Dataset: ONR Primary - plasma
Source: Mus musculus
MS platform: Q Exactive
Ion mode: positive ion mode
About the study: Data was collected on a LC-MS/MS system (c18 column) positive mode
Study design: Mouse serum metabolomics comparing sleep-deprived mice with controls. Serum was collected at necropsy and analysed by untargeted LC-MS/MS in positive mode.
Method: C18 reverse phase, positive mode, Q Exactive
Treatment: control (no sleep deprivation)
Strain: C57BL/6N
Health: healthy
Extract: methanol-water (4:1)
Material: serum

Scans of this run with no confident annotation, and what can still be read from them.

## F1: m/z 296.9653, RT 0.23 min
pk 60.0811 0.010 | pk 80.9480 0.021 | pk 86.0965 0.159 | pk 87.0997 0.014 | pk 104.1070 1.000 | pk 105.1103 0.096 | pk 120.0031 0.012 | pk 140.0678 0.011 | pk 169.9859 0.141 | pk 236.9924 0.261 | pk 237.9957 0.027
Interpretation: By mass alone: 86.0965 C5H12N+. Often a marker: 86.0965 (leucine or isoleucine immonium); isomers are possible.

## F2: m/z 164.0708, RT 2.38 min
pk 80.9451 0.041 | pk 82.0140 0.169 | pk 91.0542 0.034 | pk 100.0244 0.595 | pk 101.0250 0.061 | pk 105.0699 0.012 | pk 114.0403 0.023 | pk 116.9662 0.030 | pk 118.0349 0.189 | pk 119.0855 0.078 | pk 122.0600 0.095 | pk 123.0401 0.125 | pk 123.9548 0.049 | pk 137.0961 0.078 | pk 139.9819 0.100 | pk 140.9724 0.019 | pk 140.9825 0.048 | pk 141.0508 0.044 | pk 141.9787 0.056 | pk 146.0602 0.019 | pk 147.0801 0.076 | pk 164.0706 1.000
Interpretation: Precursor loses C2H2O to 122.0600. By mass alone: 122.0600 C7H8NO+, 91.0542 C7H7+.

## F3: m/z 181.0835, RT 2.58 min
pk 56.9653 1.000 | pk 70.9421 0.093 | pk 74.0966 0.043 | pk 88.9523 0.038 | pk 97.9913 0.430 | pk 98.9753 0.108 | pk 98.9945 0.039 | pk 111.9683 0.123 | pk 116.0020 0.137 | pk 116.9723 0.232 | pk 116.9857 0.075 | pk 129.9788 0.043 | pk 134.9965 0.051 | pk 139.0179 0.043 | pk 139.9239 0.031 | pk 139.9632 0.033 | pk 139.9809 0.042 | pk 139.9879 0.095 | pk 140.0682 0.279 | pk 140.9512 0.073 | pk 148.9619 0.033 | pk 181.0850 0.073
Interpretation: Ion formula probably C8H14NaO3+. This spectrum alone may not be enough to confirm it. Much of the strong signal is not assigned to this ion.

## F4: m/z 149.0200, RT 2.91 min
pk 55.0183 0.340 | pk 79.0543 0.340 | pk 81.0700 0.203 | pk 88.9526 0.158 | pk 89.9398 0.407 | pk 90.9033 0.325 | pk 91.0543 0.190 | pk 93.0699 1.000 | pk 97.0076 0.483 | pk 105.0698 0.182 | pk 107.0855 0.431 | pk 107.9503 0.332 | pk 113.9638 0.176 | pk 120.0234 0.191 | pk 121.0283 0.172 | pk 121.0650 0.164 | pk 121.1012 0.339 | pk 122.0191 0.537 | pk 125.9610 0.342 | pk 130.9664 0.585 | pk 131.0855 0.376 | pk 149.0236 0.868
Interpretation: By mass alone: 55.0183 C3H3O+.

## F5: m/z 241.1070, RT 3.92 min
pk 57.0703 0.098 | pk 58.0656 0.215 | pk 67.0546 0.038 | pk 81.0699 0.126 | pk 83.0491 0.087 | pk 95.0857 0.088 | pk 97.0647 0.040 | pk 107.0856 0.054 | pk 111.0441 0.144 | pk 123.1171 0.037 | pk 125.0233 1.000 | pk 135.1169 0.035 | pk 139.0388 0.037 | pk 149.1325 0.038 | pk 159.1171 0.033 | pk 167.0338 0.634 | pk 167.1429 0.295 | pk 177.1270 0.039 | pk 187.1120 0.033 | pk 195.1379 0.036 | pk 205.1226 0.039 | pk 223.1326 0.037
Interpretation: Likely formula C12H16O5 ([M+H]+, ion C12H17O5+). Confidence 0.77.
Peak assignments: 167.0338 C8H7O4+ loss of C4H10O; 125.0233 C6H5O3+; 111.0441 C6H7O2+; 107.0856 C8H11+; 95.0857 C7H11+; 83.0491 C5H7O+; 81.0699 C6H9+; 57.0703 C4H9+
Possible structures for C12H16O5 [M+H]+ (probability): Irpexin K, CCCCOC(=O)CCc1ccc(C(=O)O)o1: 0.11; none of these: 0.89

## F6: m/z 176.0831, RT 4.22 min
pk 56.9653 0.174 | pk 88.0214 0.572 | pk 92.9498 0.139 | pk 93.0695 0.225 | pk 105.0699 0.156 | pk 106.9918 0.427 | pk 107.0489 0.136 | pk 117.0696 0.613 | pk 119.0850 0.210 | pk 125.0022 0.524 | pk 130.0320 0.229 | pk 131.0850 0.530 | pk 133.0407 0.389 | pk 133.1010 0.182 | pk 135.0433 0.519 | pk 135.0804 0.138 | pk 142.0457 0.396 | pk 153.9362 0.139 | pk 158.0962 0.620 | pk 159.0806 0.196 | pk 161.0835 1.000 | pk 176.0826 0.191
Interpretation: By mass alone: 135.0804 C9H11O+, 131.0850 C10H11+, 119.0850 C9H11+, 117.0696 C9H9+, 107.0489 C7H7O+, 105.0699 C8H9+, 93.0695 C7H9+.

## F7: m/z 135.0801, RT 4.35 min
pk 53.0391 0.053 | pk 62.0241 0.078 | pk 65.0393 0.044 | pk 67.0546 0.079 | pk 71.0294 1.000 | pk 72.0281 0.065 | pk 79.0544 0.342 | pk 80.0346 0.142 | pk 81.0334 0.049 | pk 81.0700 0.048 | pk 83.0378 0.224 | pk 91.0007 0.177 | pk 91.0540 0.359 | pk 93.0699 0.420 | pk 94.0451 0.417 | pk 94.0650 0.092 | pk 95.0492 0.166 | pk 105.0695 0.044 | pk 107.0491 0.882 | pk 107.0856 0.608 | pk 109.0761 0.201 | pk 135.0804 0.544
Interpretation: The ion is C9H11O+. Confidence 0.99.
Peak assignments: 135.0804 precursor; 107.0856 C8H11+ loss of CO; 107.0491 C7H7O+ loss of C2H4; 105.0695 C8H9+ loss of CH2O; 93.0699 C7H9+ loss of C2H2O; 91.0540 C7H7+ loss of C2H4O; 81.0700 C6H9+ loss of C3H2O; 81.0334 C5H5O+ loss of C4H6; 79.0544 C6H7+ loss of C3H4O; 67.0546 C5H7+ loss of C4H4O; 65.0393 C5H5+ loss of C4H6O; 53.0391 C4H5+ loss of C5H6O
Possible structures (probability): Chavicol, C=CCc1ccc(O)cc1 as [M+H]+: 0.06; 1-phenoxypropan-2-ol, CC(O)COc1ccccc1 as [M+H-H2O]+: 0.04; none of these: 0.90

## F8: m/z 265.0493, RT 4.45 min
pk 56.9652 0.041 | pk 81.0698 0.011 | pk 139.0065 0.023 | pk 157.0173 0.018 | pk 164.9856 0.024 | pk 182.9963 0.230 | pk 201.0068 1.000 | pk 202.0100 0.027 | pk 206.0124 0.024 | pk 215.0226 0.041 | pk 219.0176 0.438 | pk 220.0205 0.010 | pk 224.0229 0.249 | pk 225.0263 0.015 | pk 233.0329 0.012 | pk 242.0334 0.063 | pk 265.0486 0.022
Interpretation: Likely metal adduct ion. Confidence 0.64.

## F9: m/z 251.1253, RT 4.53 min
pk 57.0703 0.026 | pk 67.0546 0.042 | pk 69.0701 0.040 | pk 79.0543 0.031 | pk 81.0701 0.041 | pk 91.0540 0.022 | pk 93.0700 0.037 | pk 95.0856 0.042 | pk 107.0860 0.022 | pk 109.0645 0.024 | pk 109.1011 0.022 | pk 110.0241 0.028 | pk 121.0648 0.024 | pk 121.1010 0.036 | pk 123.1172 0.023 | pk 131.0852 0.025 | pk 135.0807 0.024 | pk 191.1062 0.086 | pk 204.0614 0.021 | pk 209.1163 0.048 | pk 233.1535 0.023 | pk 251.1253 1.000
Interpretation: Likely formula C12H20O4 ([M+Na]+, ion C12H20NaO4+). This scan alone may not settle the call. Confidence 0.84.
Peak assignments: 251.1253 precursor; 209.1163 C12H17O3+ loss of H3NaO; 191.1062 C12H15O2+ loss of H5NaO2; 135.0807 C9H11O+; 131.0852 C10H11+; 123.1172 C9H15+; 121.1010 C9H13+; 121.0648 C8H9O+; 109.1011 C8H13+; 109.0645 C7H9O+; 107.0860 C8H11+; 95.0856 C7H11+; 93.0700 C7H9+; 91.0540 C7H7+; 81.0701 C6H9+; 79.0543 C6H7+; 69.0701 C5H9+; 67.0546 C5H7+; 57.0703 C4H9+

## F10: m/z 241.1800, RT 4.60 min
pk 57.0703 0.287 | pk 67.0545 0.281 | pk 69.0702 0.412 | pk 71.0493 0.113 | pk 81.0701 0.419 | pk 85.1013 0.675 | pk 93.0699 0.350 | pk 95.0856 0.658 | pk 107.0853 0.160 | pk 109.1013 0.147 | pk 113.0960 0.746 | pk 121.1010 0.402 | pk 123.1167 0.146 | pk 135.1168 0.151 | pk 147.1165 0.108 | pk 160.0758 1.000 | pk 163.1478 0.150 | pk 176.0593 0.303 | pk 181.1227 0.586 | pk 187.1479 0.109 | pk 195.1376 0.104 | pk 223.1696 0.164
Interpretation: The ion is C14H25O3+. Confidence 0.96.
Peak assignments: 223.1696 C14H23O2+ loss of H2O; 195.1376 C12H19O2+ loss of C2H6O; 187.1479 C14H19+ loss of 3 H2O; 181.1227 C11H17O2+ loss of C3H8O; 163.1478 C12H19+ loss of C2H6O3; 147.1165 C11H15+ loss of C3H10O3; 135.1168 C10H15+; 123.1167 C9H15+; 121.1010 C9H13+; 113.0960 C7H13O+; 109.1013 C8H13+; 107.0853 C8H11+; 95.0856 C7H11+; 93.0699 C7H9+; 85.1013 C6H13+; 81.0701 C6H9+; 71.0493 C4H7O+; 69.0702 C5H9+; 67.0545 C5H7+; 57.0703 C4H9+

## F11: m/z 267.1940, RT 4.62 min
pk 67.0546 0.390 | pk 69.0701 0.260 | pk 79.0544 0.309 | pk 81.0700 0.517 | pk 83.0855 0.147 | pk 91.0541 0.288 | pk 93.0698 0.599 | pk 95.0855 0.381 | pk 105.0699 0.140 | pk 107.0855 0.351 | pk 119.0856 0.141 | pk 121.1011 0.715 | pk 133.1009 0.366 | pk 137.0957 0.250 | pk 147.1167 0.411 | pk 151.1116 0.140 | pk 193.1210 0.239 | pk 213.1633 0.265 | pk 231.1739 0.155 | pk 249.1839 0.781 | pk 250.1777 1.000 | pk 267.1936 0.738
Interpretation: Precursor loses H2O to 249.1839, 2 H2O to 231.1739, 3 H2O to 213.1633. By mass alone: 151.1116 C10H15O+, 147.1167 C11H15+, 133.1009 C10H13+, 121.1011 C9H13+, 119.0856 C9H11+, 107.0855 C8H11+, 105.0699 C8H9+, 95.0855 C7H11+, 93.0698 C7H9+, 91.0541 C7H7+, 83.0855 C6H11+, 81.0700 C6H9+, 79.0544 C6H7+, 69.0701 C5H9+, 67.0546 C5H7+. Often a marker: 91.0541 (benzyl or tropylium); isomers are possible.

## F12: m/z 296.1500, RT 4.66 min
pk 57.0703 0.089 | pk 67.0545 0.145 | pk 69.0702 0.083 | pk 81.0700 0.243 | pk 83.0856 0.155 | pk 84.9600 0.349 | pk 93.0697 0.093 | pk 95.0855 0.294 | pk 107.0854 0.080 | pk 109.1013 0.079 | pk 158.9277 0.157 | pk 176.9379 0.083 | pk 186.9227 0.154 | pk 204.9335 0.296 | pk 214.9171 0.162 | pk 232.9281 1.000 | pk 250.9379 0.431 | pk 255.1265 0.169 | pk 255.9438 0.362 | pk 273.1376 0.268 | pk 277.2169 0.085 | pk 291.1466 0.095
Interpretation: By mass alone: 109.1013 C8H13+, 107.0854 C8H11+, 95.0855 C7H11+, 93.0697 C7H9+, 83.0856 C6H11+, 81.0700 C6H9+, 69.0702 C5H9+, 67.0545 C5H7+, 57.0703 C4H9+.

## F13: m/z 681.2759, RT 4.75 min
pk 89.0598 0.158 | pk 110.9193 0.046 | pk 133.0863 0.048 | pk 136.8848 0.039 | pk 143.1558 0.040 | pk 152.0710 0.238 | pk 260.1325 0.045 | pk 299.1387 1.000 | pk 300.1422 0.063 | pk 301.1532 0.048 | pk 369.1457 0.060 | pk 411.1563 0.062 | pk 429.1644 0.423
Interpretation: By mass alone: 152.0710 C8H10NO2+, 89.0598 C4H9O2+. Often a marker: 89.0598 (polyethylene glycol unit); isomers are possible.

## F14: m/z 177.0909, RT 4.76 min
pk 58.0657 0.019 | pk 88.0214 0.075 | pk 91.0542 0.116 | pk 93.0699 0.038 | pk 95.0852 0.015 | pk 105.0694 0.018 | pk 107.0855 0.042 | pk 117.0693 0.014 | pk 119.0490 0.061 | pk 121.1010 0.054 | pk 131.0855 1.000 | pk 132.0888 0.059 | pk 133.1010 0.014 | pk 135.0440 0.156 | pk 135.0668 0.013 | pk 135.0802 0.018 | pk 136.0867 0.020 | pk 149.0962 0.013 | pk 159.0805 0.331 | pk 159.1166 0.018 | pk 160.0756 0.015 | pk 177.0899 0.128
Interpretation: Likely formula C11H12O2 ([M+H]+, ion C11H13O2+). Confidence 0.89.
Peak assignments: 177.0899 precursor; 159.0805 C11H11O+ loss of H2O; 135.0440 C8H7O2+ loss of C3H6; 131.0855 C10H11+ loss of CH2O2; 121.1010 C9H13+ loss of C2O2; 119.0490 C8H7O+ loss of C3H6O; 107.0855 C8H11+ loss of C3H2O2; 91.0542 C7H7+ loss of C4H6O2

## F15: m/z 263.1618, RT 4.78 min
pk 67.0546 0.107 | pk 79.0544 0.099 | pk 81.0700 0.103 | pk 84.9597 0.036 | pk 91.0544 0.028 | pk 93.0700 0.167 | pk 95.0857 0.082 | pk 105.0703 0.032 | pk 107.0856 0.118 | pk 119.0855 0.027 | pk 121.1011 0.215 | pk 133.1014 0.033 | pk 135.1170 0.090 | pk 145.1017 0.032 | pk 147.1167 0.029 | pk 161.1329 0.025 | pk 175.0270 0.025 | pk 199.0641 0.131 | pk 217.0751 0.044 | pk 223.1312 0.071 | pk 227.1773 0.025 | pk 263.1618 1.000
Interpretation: Ion formula probably C14H24NaO3+. Confidence 0.53.
Peak assignments: 263.1618 precursor; 223.1312 C11H20NaO3+ loss of C3H4; 161.1329 C12H17+; 147.1167 C11H15+; 145.1017 C11H13+; 135.1170 C10H15+; 133.1014 C10H13+; 121.1011 C9H13+; 119.0855 C9H11+; 107.0856 C8H11+; 105.0703 C8H9+; 95.0857 C7H11+; 93.0700 C7H9+; 91.0544 C7H7+; 81.0700 C6H9+; 79.0544 C6H7+; 67.0546 C5H7+
